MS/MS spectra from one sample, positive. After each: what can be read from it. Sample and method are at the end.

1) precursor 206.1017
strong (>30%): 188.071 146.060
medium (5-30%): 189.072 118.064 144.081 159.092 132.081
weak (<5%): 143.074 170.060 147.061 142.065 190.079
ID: By mass alone: 144.081 C10H10N+, 132.081 C9H10N+. Eluted at 0.9 min.

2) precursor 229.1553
strong (>30%): 116.069 [C5H10NO2+ (C6H11NO lost)] 229.155 [precursor] 86.094
medium (5-30%): 130.051 [C5H8NO3+ (C6H13N lost)] 121.063 155.011 149.135 204.969 128.947 183.095 184.100 219.013
weak (<5%): 163.943 175.109 [C7H15N2O3+ (C4H6 lost)] 217.074 140.012 192.110 212.916
ID: Best ion formula, uncertain: C11H21N2O3+. Class: Carboxylic acids and derivatives. Eluted at 0.9 min.
Possible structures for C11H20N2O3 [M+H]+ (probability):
  H-Ile-Pro-OH, CCC(C)C(N)C(=O)N1CCCC1C(=O)O 0.21
  other 0.79

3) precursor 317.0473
strong (>30%): 257.024 [C11H11Cl2N2O+ (C2H4O2 lost)] 259.022 130.065 [C9H8N+ (C4H7Cl2NO3 lost)] 178.043 [C10H9ClN+ (C3H6ClNO3 lost)] 143.072 [C7H11O3+ (C6H4Cl2N2 lost)] 149.058
medium (5-30%): 145.076 [C9H9N2+ (C4H6Cl2O3 lost)] 258.028 146.088 150.062 147.089 158.083 141.050 221.029 229.188 298.922 118.066 [C8H8N+ (C5H7Cl2NO3 lost)] 268.124 121.033 130.033 142.955 162.056 [C9H8NO2+ (C4H7Cl2NO lost)]
ID: Best ion formula, uncertain: C13H15Cl2N2O3+. This scan alone may not settle the call. Eluted at 1.1 min.

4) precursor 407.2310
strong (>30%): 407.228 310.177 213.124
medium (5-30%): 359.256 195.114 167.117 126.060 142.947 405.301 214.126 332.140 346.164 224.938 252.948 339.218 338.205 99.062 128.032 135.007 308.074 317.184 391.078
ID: Best ion formula, uncertain: C20H31N4O5+. Eluted at 1.3 min.

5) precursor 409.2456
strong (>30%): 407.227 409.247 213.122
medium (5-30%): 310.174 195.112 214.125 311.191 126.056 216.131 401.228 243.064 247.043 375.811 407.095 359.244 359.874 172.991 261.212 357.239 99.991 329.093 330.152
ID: Best ion formula, uncertain: C20H33N4O5+. This scan alone may not settle the call. Eluted at 1.4 min.

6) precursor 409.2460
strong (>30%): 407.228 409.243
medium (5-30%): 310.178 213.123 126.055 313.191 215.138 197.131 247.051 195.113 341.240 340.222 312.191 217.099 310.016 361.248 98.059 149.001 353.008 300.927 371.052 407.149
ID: Composition C20H33N4O5+; not identified further. This scan alone may not settle the call. Eluted at 1.4 min.

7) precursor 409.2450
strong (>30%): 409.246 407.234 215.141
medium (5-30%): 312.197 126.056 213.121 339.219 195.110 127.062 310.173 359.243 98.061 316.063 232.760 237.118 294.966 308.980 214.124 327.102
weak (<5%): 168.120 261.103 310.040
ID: Composition C20H33N4O5+; not identified further. This scan alone may not settle the call. Eluted at 1.4 min.

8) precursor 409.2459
strong (>30%): 409.242 [precursor] 215.139 [C10H19N2O3+ (C10H14N2O2 lost)] 407.230 312.195
medium (5-30%): 213.122 [C10H17N2O3+ (C10H16N2O2 lost)] 126.056 [C6H8NO2+] 310.179 407.141 196.118 [C7H18NO5+] 195.111 116.073 387.149 314.199
weak (<5%): 169.140 214.127 167.118 [C9H15N2O+] 143.002 352.999 318.941 97.965 261.826 325.975
ID: Likely formula C20H32N4O5 ([M+H]+, ion C20H33N4O5+). Class: Polypeptides. This scan alone may not settle the call. Eluted at 1.4 min.
Possible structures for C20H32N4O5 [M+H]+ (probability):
  CC(C)C(NC(=O)C1CCCN1C(=O)C1CCCN1C(=O)C1CCCN1)C(=O)O (in silico) 0.19
  other 0.81

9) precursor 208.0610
strong (>30%): 162.054 [C9H8NO2+ (CH2O2 lost)]
medium (5-30%): 208.060 [precursor] 190.054 163.062 144.043 [C9H6NO+ (CH2O2 + H2O lost)] 134.059 [C8H8NO+ (C2H2O3 lost)]
weak (<5%): 146.995 175.030 189.047 105.025 194.113 195.131 143.997 183.007 204.018 200.034 133.015 163.108 193.126 84.958 186.960 167.016
ID: Likely formula C10H9NO4 ([M+H]+, ion C10H10NO4+). This scan alone may not settle the call. Eluted at 1.5 min.

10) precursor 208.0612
strong (>30%): 162.055 [C9H8NO2+ (CH2O2 lost)]
medium (5-30%): 208.062 [precursor] 190.049 [C10H8NO3+ (H2O lost)] 163.056
weak (<5%): 116.049 [C8H6N+ (C2H4O4 lost)] 144.041 134.058 185.046 191.054 184.971 189.137
ID: Likely formula C10H9NO4 ([M+H]+, ion C10H10NO4+). This scan alone may not settle the call. Eluted at 1.5 min.

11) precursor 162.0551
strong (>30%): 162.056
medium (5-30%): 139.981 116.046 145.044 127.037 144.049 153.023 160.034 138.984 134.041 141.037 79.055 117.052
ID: Best ion formula, uncertain: C9H8NO2+. Eluted at 1.5 min.

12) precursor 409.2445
strong (>30%): 409.244 [precursor]
medium (5-30%): 215.140 [C10H19N2O3+ (C10H14N2O2 lost)] 312.192 [C15H26N3O4+ (C5H7NO lost)] 126.055 [C6H8NO2+] 195.114 [C10H15N2O2+]
weak (<5%): 98.060 [C5H8NO+] 167.118 [C9H15N2O+] 216.142 313.198 312.151 339.222 169.135 [C9H17N2O+] 215.091 314.195 407.230 151.125 310.171 213.125 313.163 127.049 341.212 347.974
ID: Likely formula C20H32N4O5 ([M+H]+, ion C20H33N4O5+). Class: Polypeptides. This scan alone may not settle the call. Eluted at 1.6 min.
Possible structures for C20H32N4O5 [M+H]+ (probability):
  CC(C)C(NC(=O)C1CCCN1C(=O)C1CCCN1C(=O)C1CCCN1)C(=O)O (in silico) 0.21
  other 0.79

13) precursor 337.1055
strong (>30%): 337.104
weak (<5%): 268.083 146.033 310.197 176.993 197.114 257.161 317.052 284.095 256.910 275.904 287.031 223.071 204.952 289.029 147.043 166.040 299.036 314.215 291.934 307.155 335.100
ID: Best ion formula, uncertain: C18H18NaO5+. Eluted at 1.8 min.

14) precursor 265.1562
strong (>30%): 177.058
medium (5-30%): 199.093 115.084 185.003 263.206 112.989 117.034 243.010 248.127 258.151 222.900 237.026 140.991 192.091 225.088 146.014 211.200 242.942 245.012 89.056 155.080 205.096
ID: Best ion formula, uncertain: C14H21N2O3+. Much of the strong signal is not assigned to this ion. Eluted at 1.8 min.

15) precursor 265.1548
strong (>30%): 177.055 [C10H9O3+ (C4H12N2 lost)] 265.154 [precursor]
medium (5-30%): 145.031 258.760 210.969 229.081 149.060 [C9H9O2+ (C5H12N2O lost)] 225.061 121.076 [C7H9N2+ (C7H12O3 lost)]
weak (<5%): 120.084 238.088 239.040 87.079 116.069 180.986 207.105 219.967 179.052 249.014 255.008 192.093 211.027
ID: [M+H]+ of C14H20N2O3; a weak lead is Feruloylputrescine, COc1cc(C=CC(=O)NCCCCN)ccc1O or something close to it. Eluted at 1.8 min.
Possible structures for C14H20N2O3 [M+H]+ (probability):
  Feruloylputrescine, COc1cc(C=CC(=O)NCCCCN)ccc1O 0.45
  COc1ccc(C=CC(=O)NCCCCN)cc1O 0.15
  other 0.40

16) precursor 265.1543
strong (>30%): 177.054 [C10H9O3+ (C4H12N2 lost)] 265.157 [precursor]
medium (5-30%): 145.024 248.132 89.107 [C4H13N2+ (C10H8O3 lost)] 117.034 [C8H5O+ (C6H16N2O2 lost)] 120.064 98.098 [C6H12N+ (C8H9NO3 lost)] 225.066 240.221 241.070 89.094 144.995 178.027 236.042 150.060 215.018 143.115 251.035 149.060 [C9H9O2+ (C5H12N2O lost)] 178.056 115.085
ID: Likely Feruloylputrescine, COc1cc(C=CC(=O)NCCCCN)ccc1O or a close isomer (C14H20N2O3, [M+H]+). Class: Cinnamic acids and derivatives. Eluted at 1.8 min.
Possible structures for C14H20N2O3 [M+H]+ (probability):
  Feruloylputrescine, COc1cc(C=CC(=O)NCCCCN)ccc1O 0.45
  COc1ccc(C=CC(=O)NCCCCN)cc1O 0.24
  other 0.31

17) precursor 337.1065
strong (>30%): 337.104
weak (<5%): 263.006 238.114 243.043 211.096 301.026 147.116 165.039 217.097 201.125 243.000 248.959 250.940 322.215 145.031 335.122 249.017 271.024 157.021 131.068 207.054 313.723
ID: Best ion formula, uncertain: C18H18NaO5+. This ion alone may not settle the call. Eluted at 1.9 min.

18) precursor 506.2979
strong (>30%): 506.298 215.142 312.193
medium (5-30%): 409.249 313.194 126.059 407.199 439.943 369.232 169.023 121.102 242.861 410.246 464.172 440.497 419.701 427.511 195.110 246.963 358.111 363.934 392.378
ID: By mass alone: 169.023 C6H5N2O4+, 121.102 C9H13+. Eluted at 2.0 min.

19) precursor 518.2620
strong (>30%): 310.176 [C15H24N3O4+] 213.124 [C10H17N2O3+]
medium (5-30%): 195.114 [C10H15N2O2+] 311.175 [C19H23N2O2+] 209.091 [C10H13N2O3+] 463.860 310.134 [C9H20N5O7+] 126.055 [C6H8NO2+] 219.028 345.123 306.142 [C10H20N5O6+] 389.943 201.147 497.051 168.031 211.103 [C5H15N4O5+] 357.092 160.000 [C3H2N3O5+] 271.053 375.214 443.173 448.951
ID: Likely formula C25H35N5O7 ([M+H]+, ion C25H36N5O7+). This scan alone may not settle the call. Eluted at 2.0 min.
Possible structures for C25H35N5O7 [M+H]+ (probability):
  O=C1CCC(C(=O)N2CCCC2C(=O)N2CCCC2C(=O)N2CCCC2C(=O)N2CCCC2C(=O)O)N1 (in silico) 0.15
  other 0.85

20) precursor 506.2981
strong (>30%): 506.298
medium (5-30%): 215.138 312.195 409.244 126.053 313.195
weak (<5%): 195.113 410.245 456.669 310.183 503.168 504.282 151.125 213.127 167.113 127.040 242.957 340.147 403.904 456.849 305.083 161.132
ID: By mass alone: 161.132 C12H17+, 127.040 C6H7O3+. Eluted at 2.1 min.

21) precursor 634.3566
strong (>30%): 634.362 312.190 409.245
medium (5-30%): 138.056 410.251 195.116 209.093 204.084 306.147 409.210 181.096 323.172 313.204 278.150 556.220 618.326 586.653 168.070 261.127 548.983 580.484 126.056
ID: By mass alone: 138.056 C7H8NO2+, 126.056 C6H8NO2+. Eluted at 2.1 min.

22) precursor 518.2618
strong (>30%): 310.175 [C15H24N3O4+] 213.122
medium (5-30%): 181.095 311.178 209.091 [C10H13N2O3+] 375.201 [C19H27N4O4+ (C6H9NO3 lost)] 306.149 [C20H20NO2+] 221.056 [C10H9N2O4+] 442.544 421.107 173.992 379.156 158.996 404.031 243.054 329.047 379.835 515.341 270.037 [C9H8N3O7+] 178.122 [C11H16NO+] 214.121 219.075
ID: Likely formula C25H35N5O7 ([M+H]+, ion C25H36N5O7+). This scan alone may not settle the call. Eluted at 2.1 min.
Possible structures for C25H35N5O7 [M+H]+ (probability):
  O=C1CCC(C(=O)N2CCCC2C(=O)N2CCCC2C(=O)N2CCCC2C(=O)N2CCCC2C(=O)O)N1 (in silico) 0.15
  other 0.85

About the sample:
Sample origin: Homo sapiens
MS platform: impact
Study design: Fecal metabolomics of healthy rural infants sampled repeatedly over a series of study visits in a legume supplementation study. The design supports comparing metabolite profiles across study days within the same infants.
Time: day 12
Clinical group: healthy
Method: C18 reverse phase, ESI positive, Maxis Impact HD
Material: feces
Extract: ethanol-water (9:1)
Project: Malawi Legume Study
Repository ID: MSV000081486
